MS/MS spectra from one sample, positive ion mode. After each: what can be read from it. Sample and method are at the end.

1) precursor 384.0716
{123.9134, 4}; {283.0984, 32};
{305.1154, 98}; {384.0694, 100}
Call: [M+H]+ of C12H21N3O5S3; a weak lead is Brinzolamide, CCNC1CN(CCCOC)S(=O)(=O)c2sc(S(N)(=O)=O)cc21 or something close to it. Eluted at 2.9 min.
Peaks:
  384.0694: C12H22N3O5S3+ (precursor)
  305.1154: C12H21N2O5S+ (loss of HNS2)
Structure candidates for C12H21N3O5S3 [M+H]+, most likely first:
  0.41 Brinzolamide, CCNC1CN(CCCOC)S(=O)(=O)c2sc(S(N)(=O)=O)cc21
  0.59 something else

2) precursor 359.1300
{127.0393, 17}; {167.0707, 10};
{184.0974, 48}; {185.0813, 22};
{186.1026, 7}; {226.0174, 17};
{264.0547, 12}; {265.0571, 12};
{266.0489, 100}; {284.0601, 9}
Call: Tentative composition C12H25N2O8S+. What was isolated is the M+2 isotope of that ion. Eluted at 2.9 min.

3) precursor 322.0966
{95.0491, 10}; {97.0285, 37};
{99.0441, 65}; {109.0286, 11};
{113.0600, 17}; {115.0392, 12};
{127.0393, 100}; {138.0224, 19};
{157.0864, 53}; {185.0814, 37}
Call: Tentative formulas, best first: C12H20NO7S+ (score 0.41, explains 97%). Low-mass fragments fit 115.0392 C5H7O3+. Eluted at 2.9 min.

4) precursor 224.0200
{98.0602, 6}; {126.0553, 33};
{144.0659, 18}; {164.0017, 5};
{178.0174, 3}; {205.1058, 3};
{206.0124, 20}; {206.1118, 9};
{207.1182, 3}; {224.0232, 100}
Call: Likely formula C6H9NO6S ([M+H]+, ion C6H10NO6S+). Eluted at 2.9 min.
Peaks:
  224.0232: C6H10NO6S+ (precursor)
  206.0124: C6H8NO5S+ (loss of H2O)
  178.0174: C5H8NO4S+ (loss of CH2O2)
  164.0017: C4H6NO4S+ (loss of C2H4O2)
  144.0659: C6H10NO3+ (loss of SO3)
  126.0553: C6H8NO2+ (loss of H2O4S)
  98.0602: C5H8NO+

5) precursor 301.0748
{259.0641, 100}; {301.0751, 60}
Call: [M+H]+ of C16H13ClN2O2; best candidate, uncertain: Clobazam, CN1C(=O)CC(=O)N(c2ccccc2)c2cc(Cl)ccc21. Class: Benzodiazepines. This scan alone may not settle the call. Eluted at 3.0 min.
Peaks:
  301.0751: C16H14ClN2O2+ (precursor)
  259.0641: C14H12ClN2O+ (loss of C2H2O)
Structure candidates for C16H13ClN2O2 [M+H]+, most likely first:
  0.66 Clobazam, CN1C(=O)CC(=O)N(c2ccccc2)c2cc(Cl)ccc21
  0.34 something else

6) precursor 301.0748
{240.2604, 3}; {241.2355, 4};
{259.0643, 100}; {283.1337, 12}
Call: [M+H]+ of C16H13ClN2O2, probably Clobazam, CN1C(=O)CC(=O)N(c2ccccc2)c2cc(Cl)ccc21. Class: Benzodiazepines. Eluted at 3.0 min.
Peaks:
  259.0643: C14H12ClN2O+ (loss of C2H2O)
Structure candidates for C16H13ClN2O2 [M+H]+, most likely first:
  0.71 Clobazam, CN1C(=O)CC(=O)N(c2ccccc2)c2cc(Cl)ccc21
  0.29 something else

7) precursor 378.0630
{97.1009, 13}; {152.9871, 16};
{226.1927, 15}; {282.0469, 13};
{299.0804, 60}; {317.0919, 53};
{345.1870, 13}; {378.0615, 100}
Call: The ion is C12H21KNO8S+. Another ion of the same compound would help confirm this. Eluted at 3.0 min.

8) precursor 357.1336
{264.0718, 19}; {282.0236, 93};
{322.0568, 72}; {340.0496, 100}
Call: The ion is C12H25N2O8S+. This scan alone may not settle the call. Much of the strong signal is not assigned to this ion. Eluted at 3.0 min.

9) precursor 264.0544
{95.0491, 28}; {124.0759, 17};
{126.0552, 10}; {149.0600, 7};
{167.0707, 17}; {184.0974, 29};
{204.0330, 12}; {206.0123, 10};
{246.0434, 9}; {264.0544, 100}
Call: Tentative composition C9H14NO6S+. This scan alone may not settle the call. Eluted at 3.0 min.
Peaks:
  264.0544: C9H14NO6S+ (precursor)
  246.0434: C9H12NO5S+ (loss of H2O)
  206.0123: C6H8NO5S+ (loss of C3H6O)
  204.0330: C7H10NO4S+ (loss of C2H4O2)
  184.0974: C9H14NO3+ (loss of SO3)
  167.0707: C9H11O3+ (loss of H3NO3S)
  126.0552: C6H8NO2+
  124.0759: C7H10NO+
  95.0491: C6H7O+

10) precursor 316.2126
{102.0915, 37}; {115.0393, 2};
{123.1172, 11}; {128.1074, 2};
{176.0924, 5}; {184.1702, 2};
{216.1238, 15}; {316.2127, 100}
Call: [M+H]+ of C16H29NO5; best candidate, uncertain: COC(=O)CCC(=O)OCCN1C(C)(C)CC(O)CC1(C)C. Class: Fatty Acyls. Eluted at 3.0 min.
Peaks:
  316.2127: C16H30NO5+ (precursor)
  216.1238: C10H18NO4+
  184.1702: C11H22NO+
  176.0924: C7H14NO4+
  128.1074: C7H14NO+
  123.1172: C9H15+
  115.0393: C5H7O3+
  102.0915: C5H12NO+
Structure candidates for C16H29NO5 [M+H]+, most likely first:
  0.61 COC(=O)CCC(=O)OCCN1C(C)(C)CC(O)CC1(C)C
  0.07 C=C(CC(=O)OC)OOCCN1C(C)(C)CC(O)CC1(C)C
  0.05 COC(=O)CCC(=O)OCCN1C(C)(C)CCC(O)C1(C)C
  0.27 something else

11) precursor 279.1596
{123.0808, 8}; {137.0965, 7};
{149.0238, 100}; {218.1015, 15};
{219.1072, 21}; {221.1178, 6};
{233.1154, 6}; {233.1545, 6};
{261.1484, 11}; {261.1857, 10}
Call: Likely formula C16H22O4 ([M+H]+, ion C16H23O4+). Eluted at 3.1 min.
Peaks:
  261.1484: C16H21O3+ (loss of H2O)
  233.1545: C15H21O2+ (loss of CH2O2)
  221.1178: C13H17O3+ (loss of C3H6O)
  149.0238: C8H5O3+
  137.0965: C9H13O+
  123.0808: C8H11O+
Structure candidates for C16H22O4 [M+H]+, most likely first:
  0.17 Dibutyl phthalate, CCCCOC(=O)c1ccccc1C(=O)OCCCC
  0.08 Octyl hydrogen phthalate, CCCCCCCCOC(=O)c1ccccc1C(=O)O
  0.07 Diisobutyl phthalate, CC(C)COC(=O)c1ccccc1C(=O)OCC(C)C
  0.05 MEHP, CCCCC(CC)COC(=O)c1ccccc1C(=O)O
  0.63 something else

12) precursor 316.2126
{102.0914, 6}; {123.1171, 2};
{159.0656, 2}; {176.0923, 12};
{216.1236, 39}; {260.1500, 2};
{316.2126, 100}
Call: [M+H]+ of C16H29NO5; best candidate, uncertain: COC(=O)CCC(=O)OCCN1C(C)(C)CC(O)CC1(C)C. Eluted at 3.2 min.
Peaks:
  316.2126: C16H30NO5+ (precursor)
  260.1500: C12H22NO5+ (loss of C4H8)
  216.1236: C10H18NO4+
  176.0923: C7H14NO4+
  159.0656: C7H11O4+
  123.1171: C9H15+
  102.0914: C5H12NO+
Structure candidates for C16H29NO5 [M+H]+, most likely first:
  0.65 COC(=O)CCC(=O)OCCN1C(C)(C)CC(O)CC1(C)C
  0.06 C=C(CC(=O)OC)OOCCN1C(C)(C)CC(O)CC1(C)C
  0.03 COC(=O)CCC(=O)OCCN1C(C)(C)CCC(O)C1(C)C
  0.26 something else

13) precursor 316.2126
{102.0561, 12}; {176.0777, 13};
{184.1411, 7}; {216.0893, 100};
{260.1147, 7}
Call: The ion is C16H30NO5+. This scan alone may not settle the call. Much of the strong signal is not assigned to this ion. Eluted at 3.2 min.

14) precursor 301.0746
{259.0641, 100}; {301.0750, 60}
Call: [M+H]+ of C16H13ClN2O2; best candidate, uncertain: Clobazam, CN1C(=O)CC(=O)N(c2ccccc2)c2cc(Cl)ccc21. This scan alone may not settle the call. Eluted at 3.2 min.
Peaks:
  301.0750: C16H14ClN2O2+ (precursor)
  259.0641: C14H12ClN2O+ (loss of C2H2O)
Structure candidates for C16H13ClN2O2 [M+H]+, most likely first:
  0.61 Clobazam, CN1C(=O)CC(=O)N(c2ccccc2)c2cc(Cl)ccc21
  0.39 something else

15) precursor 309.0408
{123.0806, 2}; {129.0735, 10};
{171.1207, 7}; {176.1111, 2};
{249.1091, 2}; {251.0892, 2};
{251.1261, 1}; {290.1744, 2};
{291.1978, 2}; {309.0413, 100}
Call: Tentative composition C15H11ClN2NaO2+. Another ion of the same compound would help confirm this. Eluted at 3.2 min.

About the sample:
Mass spectrometer: LTQ Velos ETD
Method: LC-MS/MS lipidomics, positive mode
Run type: pooled QC
Dataset: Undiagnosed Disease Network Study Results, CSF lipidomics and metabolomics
